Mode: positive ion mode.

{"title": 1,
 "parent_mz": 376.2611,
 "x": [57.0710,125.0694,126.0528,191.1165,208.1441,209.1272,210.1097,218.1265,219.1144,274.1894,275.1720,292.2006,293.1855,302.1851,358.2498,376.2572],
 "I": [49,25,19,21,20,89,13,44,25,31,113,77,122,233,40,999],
 "label": ["C4H9+","","","C11H15N2O+","C11H18N3O+","C11H17N2O2+","","","C12H15N2O2+","C16H24N3O+","","C16H26N3O2+","C16H25N2O3+","C17H24N3O2+","C21H32N3O2+","C21H34N3O3+ precursor"]}
Annotation: [M+H]+ of C21H33N3O3; best candidate, uncertain: CC(C)(C)C(=O)Nc1cc(NC(=O)C(C)(C)C)cc(NC(=O)C(C)(C)C)c1. Observed at 325 s.
Chance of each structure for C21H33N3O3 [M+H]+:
CC(C)(C)C(=O)Nc1cc(NC(=O)C(C)(C)C)cc(NC(=O)C(C)(C)C)c1, p=0.69
none of these, p=0.31

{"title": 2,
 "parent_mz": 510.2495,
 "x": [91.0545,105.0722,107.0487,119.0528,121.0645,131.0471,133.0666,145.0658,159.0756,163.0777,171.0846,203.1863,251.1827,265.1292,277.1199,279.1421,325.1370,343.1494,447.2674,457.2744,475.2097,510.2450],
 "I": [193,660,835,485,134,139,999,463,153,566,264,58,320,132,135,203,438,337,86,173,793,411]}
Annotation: Composition C29H36NO7+; not identified further. A better scan would help confirm this. Some main peaks are unassigned, so the spectrum may be mixed. Observed at 336 s.

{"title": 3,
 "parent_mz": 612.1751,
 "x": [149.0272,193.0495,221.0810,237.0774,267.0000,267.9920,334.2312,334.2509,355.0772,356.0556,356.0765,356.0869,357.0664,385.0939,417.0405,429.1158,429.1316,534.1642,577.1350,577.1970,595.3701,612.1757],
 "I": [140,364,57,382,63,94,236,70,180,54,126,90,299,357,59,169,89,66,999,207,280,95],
 "label": ["","C10H9O4+","C12H13O4+","C12H13O5+","C7H7O11+","C6H6NO11+","","","","","C18H14NO7+","","C11H17O13+","C20H17O8+","","","C26H21O6+","","C30H25O12+","","","C30H30NO13+ precursor"]}
Annotation: Likely formula C30H26O13 ([M+NH4]+, ion C30H30NO13+). Observed at 321 s.
Chance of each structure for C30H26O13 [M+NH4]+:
O=C(O)c1ccc(C(=O)OCCOC(=O)c2ccc(C(=O)OCCOC(=O)c3ccc(C(=O)OCCO)cc3)cc2)cc1, p=0.49
none of these, p=0.51

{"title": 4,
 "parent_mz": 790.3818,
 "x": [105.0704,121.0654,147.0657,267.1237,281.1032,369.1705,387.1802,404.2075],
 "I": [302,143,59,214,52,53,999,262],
 "label": ["C8H9+","C8H9O+","C6H11O4+","C14H19O5+","C14H17O6+","C22H25O5+","C22H27O6+","C22H30NO6+"]}
Annotation: Likely formula C22H26O6 ([2M+NH4]+, ion C44H56NO12+). This ion alone may not settle the call. Observed at 327 s.

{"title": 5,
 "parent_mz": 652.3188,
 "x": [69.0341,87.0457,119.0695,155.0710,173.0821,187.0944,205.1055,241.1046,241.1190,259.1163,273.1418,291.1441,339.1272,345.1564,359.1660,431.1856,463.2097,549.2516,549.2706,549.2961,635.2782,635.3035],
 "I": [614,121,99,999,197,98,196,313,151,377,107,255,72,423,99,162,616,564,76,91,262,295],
 "label": ["C4H5O+","","C5H11O3+","C8H11O3+","C8H13O4+","","C9H17O5+","","","C12H19O6+","","C13H23O7+","C13H23O10+","C16H25O8+","","","","C25H41O13+","","","",""]}
Annotation: Likely formula C29H46O15 ([M+NH4]+, ion C29H50NO15+). Likely class: Carboxylic acids and derivatives. Observed at 321 s.
Chance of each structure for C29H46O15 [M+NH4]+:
COC(=O)CC(C)OC(=O)CC(C)OC(=O)CC(C)OC(=O)CC(C)OC(=O)CC(C)OC(=O)CC(C)OC(=O)CC(C)O (in silico), p=0.16
none of these, p=0.84

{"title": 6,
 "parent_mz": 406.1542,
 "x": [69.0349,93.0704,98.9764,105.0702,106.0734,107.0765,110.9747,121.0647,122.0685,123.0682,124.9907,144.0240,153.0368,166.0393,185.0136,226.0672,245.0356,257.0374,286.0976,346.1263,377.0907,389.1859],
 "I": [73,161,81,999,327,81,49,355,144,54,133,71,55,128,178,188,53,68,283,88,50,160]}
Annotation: Fragments with one fitting formula: 105.0702 C8H9+, 93.0704 C7H9+, 69.0349 C4H5O+. Observed at 326 s.

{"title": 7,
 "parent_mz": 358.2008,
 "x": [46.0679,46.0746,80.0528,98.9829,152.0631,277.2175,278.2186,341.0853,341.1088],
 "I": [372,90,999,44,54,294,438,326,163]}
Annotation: Ion formula probably C21H28NO4+. A better scan would help confirm this. Some main peaks are unassigned, so the spectrum may be mixed. Observed at 332 s.

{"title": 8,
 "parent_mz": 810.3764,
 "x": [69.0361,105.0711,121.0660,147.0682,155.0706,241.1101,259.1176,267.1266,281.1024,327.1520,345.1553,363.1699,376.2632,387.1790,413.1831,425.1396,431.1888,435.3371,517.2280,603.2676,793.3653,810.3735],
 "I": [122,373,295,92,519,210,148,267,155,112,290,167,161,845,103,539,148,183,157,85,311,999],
 "label": ["","C8H9+","C8H9O+","","C8H11O3+","","C12H19O6+","","C14H17O6+","","C16H25O8+","","C26H34NO+","C22H27O6+","C20H29O9+","C27H21O5+","","","C24H37O12+","C28H43O14+","","C36H60NO19+ precursor"]}
Annotation: Ion formula probably C36H60NO19+. Observed at 327 s.

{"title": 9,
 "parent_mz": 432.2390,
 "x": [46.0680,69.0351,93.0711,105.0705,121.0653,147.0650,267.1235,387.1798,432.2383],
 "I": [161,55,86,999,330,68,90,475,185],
 "label": ["","","C7H9+","C8H9+","C8H9O+","C6H11O4+","C14H19O5+","C22H27O6+","C24H34NO6+ precursor"]}
Annotation: Ion formula probably C24H34NO6+. Observed at 330 s.

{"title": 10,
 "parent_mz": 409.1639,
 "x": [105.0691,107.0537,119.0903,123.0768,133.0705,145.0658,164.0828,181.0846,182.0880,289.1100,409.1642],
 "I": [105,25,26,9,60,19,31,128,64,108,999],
 "label": ["C8H9+","","","C6H12NaO+","","C10H9O+","","","","","C22H26NaO6+ precursor"]}
Annotation: Likely formula C22H26O6 ([M+Na]+, ion C22H26NaO6+). This ion alone may not settle the call. Observed at 323 s.

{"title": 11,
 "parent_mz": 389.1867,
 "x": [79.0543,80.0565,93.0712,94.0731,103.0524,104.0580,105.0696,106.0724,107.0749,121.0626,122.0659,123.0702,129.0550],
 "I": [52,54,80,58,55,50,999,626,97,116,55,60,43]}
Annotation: Likely formula C22H26O6 ([M+H]+, ion C22H27O6+). What was isolated is the M+2 isotope of that ion. Observed at 328 s.

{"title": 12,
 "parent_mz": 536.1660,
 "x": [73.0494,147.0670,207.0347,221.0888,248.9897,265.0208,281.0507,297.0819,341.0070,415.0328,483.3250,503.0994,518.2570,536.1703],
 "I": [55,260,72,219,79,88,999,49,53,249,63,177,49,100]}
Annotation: Reads as siloxane background ion. Observed at 331 s.

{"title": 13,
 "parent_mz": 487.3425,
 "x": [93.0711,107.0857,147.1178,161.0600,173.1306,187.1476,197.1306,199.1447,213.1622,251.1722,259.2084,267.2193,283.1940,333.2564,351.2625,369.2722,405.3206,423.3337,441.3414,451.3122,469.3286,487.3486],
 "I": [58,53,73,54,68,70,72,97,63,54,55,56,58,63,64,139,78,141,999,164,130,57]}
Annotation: Composition C30H47O5+; not identified further. A better scan would help confirm this. Observed at 334 s.

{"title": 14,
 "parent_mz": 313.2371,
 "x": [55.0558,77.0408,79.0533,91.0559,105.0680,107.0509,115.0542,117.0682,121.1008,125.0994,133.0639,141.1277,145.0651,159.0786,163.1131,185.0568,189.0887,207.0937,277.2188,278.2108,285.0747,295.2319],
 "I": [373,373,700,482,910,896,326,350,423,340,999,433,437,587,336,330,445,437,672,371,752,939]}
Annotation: Likely formula C18H32O4 ([M+H]+, ion C18H33O4+). Some main peaks are unassigned, so the spectrum may be mixed. Observed at 335 s.

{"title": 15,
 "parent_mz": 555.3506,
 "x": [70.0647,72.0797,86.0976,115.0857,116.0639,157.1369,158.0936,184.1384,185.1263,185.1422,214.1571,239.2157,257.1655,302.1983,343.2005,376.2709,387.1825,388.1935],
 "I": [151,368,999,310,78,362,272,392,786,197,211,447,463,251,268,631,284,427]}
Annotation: Fragments with one fitting formula: 115.0857 C5H11N2O+, 86.0976 C5H12N+, 72.0797 C4H10N+, 70.0647 C4H8N+. Possible markers: 86.0976 (leucine or isoleucine immonium), 70.0647 (proline immonium). Observed at 324 s.

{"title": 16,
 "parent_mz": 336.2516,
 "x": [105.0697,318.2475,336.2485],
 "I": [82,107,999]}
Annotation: Composition C18H35NNaO3+; not identified further. This ion alone may not settle the call. Observed at 335 s.

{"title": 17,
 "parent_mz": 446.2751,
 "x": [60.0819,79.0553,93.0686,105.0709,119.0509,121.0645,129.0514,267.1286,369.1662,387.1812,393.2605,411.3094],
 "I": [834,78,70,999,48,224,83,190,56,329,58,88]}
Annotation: Fragments with one fitting formula: 105.0709 C8H9+, 79.0553 C6H7+, 60.0819 C3H10N+. Observed at 331 s.

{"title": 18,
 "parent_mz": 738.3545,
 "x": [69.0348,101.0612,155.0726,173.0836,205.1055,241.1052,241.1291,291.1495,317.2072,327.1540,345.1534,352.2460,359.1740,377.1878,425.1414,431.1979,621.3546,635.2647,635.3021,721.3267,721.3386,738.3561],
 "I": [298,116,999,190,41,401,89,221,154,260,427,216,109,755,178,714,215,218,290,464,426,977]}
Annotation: Neutral losses: NH3 to 721.3267. Fragments with one fitting formula: 69.0348 C4H5O+. Observed at 335 s.

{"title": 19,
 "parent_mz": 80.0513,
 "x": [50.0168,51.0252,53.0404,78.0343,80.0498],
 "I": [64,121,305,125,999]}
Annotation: Composition C5H6N+; not identified further. Observed at 334 s.

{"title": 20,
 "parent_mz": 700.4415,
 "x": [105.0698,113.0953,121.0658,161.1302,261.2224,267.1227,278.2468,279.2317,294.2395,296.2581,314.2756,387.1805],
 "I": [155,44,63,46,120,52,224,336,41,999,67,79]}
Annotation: Fragments with one fitting formula: 121.0658 C8H9O+, 105.0698 C8H9+. Observed at 329 s.

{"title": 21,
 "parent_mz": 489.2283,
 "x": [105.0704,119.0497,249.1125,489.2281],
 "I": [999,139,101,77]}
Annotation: Fragments with one fitting formula: 105.0704 C8H9+. Formula candidates: C30H33O6+, score 0.43. Observed at 326 s.

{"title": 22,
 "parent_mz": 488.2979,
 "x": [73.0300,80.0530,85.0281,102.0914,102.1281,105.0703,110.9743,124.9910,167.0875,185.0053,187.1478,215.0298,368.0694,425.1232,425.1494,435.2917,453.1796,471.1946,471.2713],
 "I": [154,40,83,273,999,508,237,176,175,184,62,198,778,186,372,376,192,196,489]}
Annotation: Neutral losses: NH3 to 471.2713. Fragments with one fitting formula: 105.0703 C8H9+, 102.1281 C6H16N+. Observed at 331 s.

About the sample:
Mass spectrometer: TripleTOF 5600
Study design: Untargeted metabolomics of soil samples was used to study how soil metabolites change under different nitrogen deposition conditions.
Method: positive mode, TripleTOF 5600
Run type: pooled QC
Project: Nitrogen deposition soil samples
